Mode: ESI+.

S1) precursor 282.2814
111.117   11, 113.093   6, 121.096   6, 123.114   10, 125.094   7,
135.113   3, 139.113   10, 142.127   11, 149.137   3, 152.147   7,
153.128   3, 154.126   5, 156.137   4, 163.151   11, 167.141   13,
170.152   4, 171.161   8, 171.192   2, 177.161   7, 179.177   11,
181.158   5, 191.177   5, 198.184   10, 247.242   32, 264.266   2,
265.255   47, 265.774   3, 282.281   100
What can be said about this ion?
The ion is C18H36NO+. A better scan would help confirm this. RT 312 s.

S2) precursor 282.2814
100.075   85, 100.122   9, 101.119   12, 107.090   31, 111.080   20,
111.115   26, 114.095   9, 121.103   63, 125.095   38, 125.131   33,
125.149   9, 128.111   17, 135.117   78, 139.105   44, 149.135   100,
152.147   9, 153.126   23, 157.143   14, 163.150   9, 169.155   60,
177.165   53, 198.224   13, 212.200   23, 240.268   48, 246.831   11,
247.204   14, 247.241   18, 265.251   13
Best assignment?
Tentative composition C18H36NO+. Much of the strong signal is not assigned to this ion. RT 314 s.

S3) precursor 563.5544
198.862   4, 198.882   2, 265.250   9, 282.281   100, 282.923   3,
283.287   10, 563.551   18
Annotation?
The ion is C36H71N2O2+. A better scan would help confirm this. RT 314 s.

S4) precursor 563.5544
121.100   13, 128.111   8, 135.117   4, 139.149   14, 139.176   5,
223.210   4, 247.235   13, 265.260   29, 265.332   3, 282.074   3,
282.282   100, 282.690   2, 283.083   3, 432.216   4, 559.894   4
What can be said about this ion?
The ion is C36H71N2O2+. A better scan would help confirm this. RT 314 s.

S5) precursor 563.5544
100.075   38 (C5H10NO+), 101.071   85 (C4H9N2O+), 101.092   8, 111.078   52, 130.033   9,
135.114   19 (C5H15N2O2+), 197.192   11, 241.058   16, 247.243   100 (C18H31+), 247.271   16,
265.248   36, 282.275   30
Which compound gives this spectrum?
The ion is C36H71N2O2+. A better scan would help confirm this. (p = 0.95). RT 314 s.

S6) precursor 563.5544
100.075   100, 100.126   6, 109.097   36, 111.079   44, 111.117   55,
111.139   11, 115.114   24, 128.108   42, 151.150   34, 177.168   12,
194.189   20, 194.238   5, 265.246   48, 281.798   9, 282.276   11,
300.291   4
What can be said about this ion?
The ion is C36H71N2O2+. A better scan would help confirm this. RT 316 s.

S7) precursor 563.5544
111.115   18, 128.104   13, 142.122   4, 149.138   5, 163.150   18,
247.248   6, 252.131   13, 265.252   11 (C18H33O+), 281.334   3, 282.228   6,
282.280   100 (C18H36NO+), 283.000   3, 283.286   9, 545.336   6
Which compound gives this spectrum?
The ion is C36H71N2O2+. A better scan would help confirm this. (p = 0.97). RT 317 s.

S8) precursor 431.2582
103.052   23, 103.082   2, 105.070   100 (C8H9+), 107.086   21 (C8H11+), 109.067   40,
109.114   5, 123.079   20 (C8H11O+), 137.061   56, 137.085   12, 137.102   3,
137.126   2, 314.381   2
What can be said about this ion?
Ion C22H40O6P+, likely [M+H]+ of C22H39O6P; structure open. A better scan would help confirm this. (p = 0.71). RT 322 s.
Structure candidates for C22H39O6P [M+H]+, most likely first: Salinipostin H, CCCCCCCCCCCCCOP1(=O)OCC2COC(=O)C2=C(CCC)O1 (0.30); other (0.70)

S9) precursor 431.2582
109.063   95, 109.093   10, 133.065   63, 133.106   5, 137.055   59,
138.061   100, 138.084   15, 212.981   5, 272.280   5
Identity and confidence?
Tentative composition C22H40O6P+. A better scan would help confirm this. Much of the strong signal is not assigned to this ion. RT 326 s.

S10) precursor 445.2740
105.067   57, 106.069   39, 119.086   100 (C9H11+), 119.119   5, 119.133   10,
165.090   14 (C10H13O2+), 170.215   3, 270.978   5
What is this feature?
Ion C23H42O6P+, likely [M+H]+ of C23H41O6P; structure open. A better scan would help confirm this. (p = 0.74). RT 329 s.
Structure candidates for C23H41O6P [M+H]+, most likely first: Salinipostin E, CCCCCCCCCCCCCOP1(=O)OCC2COC(=O)C2=C(CC(C)C)O1 (0.25); Salinipostin C, CCCCCCCCCCCCCOP1(=O)OCC2COC(=O)C2=C(CCCC)O1 (0.19); other (0.56)

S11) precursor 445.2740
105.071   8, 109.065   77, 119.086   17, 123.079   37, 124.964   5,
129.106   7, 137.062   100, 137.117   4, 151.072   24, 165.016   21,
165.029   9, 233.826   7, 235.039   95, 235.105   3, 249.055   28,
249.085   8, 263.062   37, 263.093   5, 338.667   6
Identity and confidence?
Tentative composition C23H42O6P+. RT 334 s.

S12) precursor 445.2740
109.063   21, 137.060   100 (C8H9O2+), 137.102   5, 159.199   11, 278.041   3,
295.344   4, 365.923   4
Which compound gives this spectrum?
Ion C23H42O6P+, likely [M+H]+ of C23H41O6P; structure open. A better scan would help confirm this. (p = 0.70). RT 334 s.
Structure candidates for C23H41O6P [M+H]+, most likely first: Salinipostin E, CCCCCCCCCCCCCOP1(=O)OCC2COC(=O)C2=C(CC(C)C)O1 (0.21); Salinipostin C, CCCCCCCCCCCCCOP1(=O)OCC2COC(=O)C2=C(CCCC)O1 (0.15); Cyclipostin P, CCCCCCCCCCCCCCCCOP1(=O)OCC2COC(=O)C2=C(C)O1 (0.03); other (0.61)

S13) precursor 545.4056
177.089   23 (C7H9N6+), 177.162   2, 193.097   8 (C10H13N2O2+), 207.100   100, 207.263   2,
223.130   10, 253.141   36, 283.152   83, 329.198   9 (C17H29O6+), 329.212   5 (C10H29N6O6+),
359.205   13 (C14H27N6O5+), 407.307   9, 437.325   40 (C24H43N3O4+•), 437.487   2, 437.956   5,
438.328   6
Identity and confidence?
Ion C26H53N6O6+, likely [M+H]+ of C26H52N6O6; structure open. (p = 0.79). RT 348 s.
Structure candidates for C26H52N6O6 [M+H]+, most likely first: CCCCCCCCCCCCOCN(COC)c1nc(N(COC)COC)nc(N(COC)COC)n1 (in silico) (0.22); other (0.78)

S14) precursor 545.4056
177.079   13 (C10H11NO2+•), 207.106   10, 208.109   5, 253.143   18, 283.152   77,
283.990   5, 327.238   5 (C16H31N4O3+), 329.199   19, 330.185   18, 359.207   63 (C16H29N3O6+•),
360.186   12 (C14H26N5O6+), 362.273   20 (C16H36N5O4+), 407.317   17, 407.358   5 (C20H47N4O4+), 436.502   5,
437.324   77 (C24H43N3O4+•), 437.396   4 (C24H49N6O+), 437.439   5, 437.469   4, 438.321   17,
510.024   13, 510.072   3, 513.381   100, 513.771   19, 514.396   7,
514.459   5, 523.655   4, 545.399   5 (C26H53N6O6+ precursor)
Annotation?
Ion C26H53N6O6+, likely [M+H]+ of C26H52N6O6; structure open. A better scan would help confirm this. (p = 0.75). RT 350 s.
Structure candidates for C26H52N6O6 [M+H]+, most likely first: CCCCCCCCCCCCOCN(COC)c1nc(N(COC)COC)nc(N(COC)COC)n1 (in silico) (0.16); other (0.84)

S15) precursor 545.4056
177.089   51, 177.153   2, 177.816   4, 178.008   2, 206.059   3,
207.073   3, 207.100   100 (C8H11N6O+), 207.928   3, 208.096   9 (C11H14NO3+), 208.116   3,
253.147   5, 253.973   7, 281.970   4, 281.994   3, 283.130   18,
283.153   52, 329.196   30 (C17H29O6+), 359.208   19, 437.328   35, 437.734   2,
438.124   5, 438.326   7 (C19H44N5O6+)
What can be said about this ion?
Ion C26H53N6O6+, likely [M+H]+ of C26H52N6O6; structure open. (p = 0.78). RT 350 s.
Structure candidates for C26H52N6O6 [M+H]+, most likely first: CCCCCCCCCCCCOCN(COC)c1nc(N(COC)COC)nc(N(COC)COC)n1 (in silico) (0.22); other (0.78)

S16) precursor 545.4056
193.085   8 (C11H13O3+), 207.101   30 (C12H15O3+), 253.142   18, 283.151   100, 283.213   3,
283.750   7, 329.197   11 (C17H29O6+), 359.204   57 (C14H27N6O5+), 360.201   8, 437.334   15,
437.723   3, 510.339   2, 513.379   61, 513.571   3, 513.651   3,
514.821   2
What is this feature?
Ion C26H53N6O6+, likely [M+H]+ of C26H52N6O6; structure open. (p = 0.75). RT 352 s.
Structure candidates for C26H52N6O6 [M+H]+, most likely first: CCCCCCCCCCCCOCN(COC)c1nc(N(COC)COC)nc(N(COC)COC)n1 (in silico) (0.21); other (0.79)

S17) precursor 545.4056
177.089   26 (C7H9N6+), 177.213   2, 178.090   15, 207.066   5, 207.100   100,
253.143   10, 283.151   51 (C11H19N6O3+), 284.050   5, 285.108   4, 329.194   57,
329.379   9, 359.199   6, 437.326   21 (C24H43N3O4+•), 437.890   6, 438.004   3
Best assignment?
Ion C26H53N6O6+, likely [M+H]+ of C26H52N6O6; structure open. (p = 0.79). RT 352 s.
Structure candidates for C26H52N6O6 [M+H]+, most likely first: CCCCCCCCCCCCOCN(COC)c1nc(N(COC)COC)nc(N(COC)COC)n1 (in silico) (0.22); other (0.78)

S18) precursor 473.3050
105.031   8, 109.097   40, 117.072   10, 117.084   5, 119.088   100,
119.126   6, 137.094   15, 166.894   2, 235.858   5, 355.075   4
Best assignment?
Tentative composition C25H46O6P+. A better scan would help confirm this. Much of the strong signal is not assigned to this ion. RT 353 s.

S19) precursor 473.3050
105.071   22 (C8H9+), 119.086   100 (C9H11+), 119.133   7, 149.921   8, 165.095   39
Which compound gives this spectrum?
Tentatively Salinipostin A, CCCCCCCCCCCCCCCOP1(=O)OCC2COC(=O)C2=C(CCCC)O1 or a related isomer (C25H45O6P, [M+H]+). A better scan would help confirm this. (p = 0.51). RT 355 s.
Structure candidates for C25H45O6P [M+H]+, most likely first: Salinipostin A, CCCCCCCCCCCCCCCOP1(=O)OCC2COC(=O)C2=C(CCCC)O1 (0.25); other (0.75)

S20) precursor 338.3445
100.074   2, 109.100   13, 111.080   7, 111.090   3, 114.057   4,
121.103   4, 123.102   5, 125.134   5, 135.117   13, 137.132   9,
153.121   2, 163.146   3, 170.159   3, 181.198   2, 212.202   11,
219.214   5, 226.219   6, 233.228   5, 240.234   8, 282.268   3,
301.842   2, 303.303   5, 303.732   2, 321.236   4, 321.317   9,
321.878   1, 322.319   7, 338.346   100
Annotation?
Precursor loses NH3 to 321.317. Fragments with one fitting formula: 137.132 C10H17+, 135.117 C10H15+. RT 369 s.

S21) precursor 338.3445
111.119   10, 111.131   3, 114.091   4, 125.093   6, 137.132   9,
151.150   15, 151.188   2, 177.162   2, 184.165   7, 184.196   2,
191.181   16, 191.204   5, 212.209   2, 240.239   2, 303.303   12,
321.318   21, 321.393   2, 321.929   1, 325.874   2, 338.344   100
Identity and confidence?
Tentative composition C22H44NO+. RT 370 s.

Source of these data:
Organism or sample type: Salinispora mooreana
Instrument: 6520 Quadrupole Time-of-Flight LC/MS
Preparation in this study: Cultures grown in A1 medium, extracted with ethyl acetate at day 7 and 12; LC-MS on an Agilent 6520 Q-TOF, positive ionization.
Sample: setting: isolation site: Red sea; time: day 12; extract: ethyl acetate; strain: CNY_646; medium: A1 medium
Dataset: Salinispora chemotyping project
